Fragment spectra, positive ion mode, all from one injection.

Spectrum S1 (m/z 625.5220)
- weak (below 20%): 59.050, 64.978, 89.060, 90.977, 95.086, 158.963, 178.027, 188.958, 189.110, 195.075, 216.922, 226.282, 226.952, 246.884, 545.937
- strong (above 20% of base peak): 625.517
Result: Low-mass fragments fit 95.086 C7H11+, 89.060 C4H9O2+, 59.050 C3H7O+. Often a marker: 89.060 (polyethylene glycol unit); isomers are possible. Formula: undetermined. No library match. Retention 457 s.

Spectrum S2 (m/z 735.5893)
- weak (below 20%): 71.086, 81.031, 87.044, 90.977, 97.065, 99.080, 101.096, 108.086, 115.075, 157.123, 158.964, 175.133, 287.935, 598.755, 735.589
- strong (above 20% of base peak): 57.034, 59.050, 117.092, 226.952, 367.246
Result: Low-mass fragments fit 117.092 C6H13O2+, 87.044 C4H7O2+, 59.050 C3H7O+, 57.034 C3H5O+. Formula: undetermined. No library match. Retention 454 s.

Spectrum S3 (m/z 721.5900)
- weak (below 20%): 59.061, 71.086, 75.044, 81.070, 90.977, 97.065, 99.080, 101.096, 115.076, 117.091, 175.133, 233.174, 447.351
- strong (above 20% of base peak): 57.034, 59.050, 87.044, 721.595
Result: Low-mass fragments fit 87.044 C4H7O2+, 59.061 C2H7N2+, 59.050 C3H7O+, 57.034 C3H5O+. Formula candidates: C39H81N2O9+ (score 0.15, explains 86%). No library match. Retention 442 s.

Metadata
Species: Homo sapiens
MS platform: Q Exactive
This injection: extract: ethanol-water (9:1); material: feces; time: day 4; method: C18 reverse phase, positive ESI, Q Exactive
Tags: SEED, untargeted metabolomics, fecal
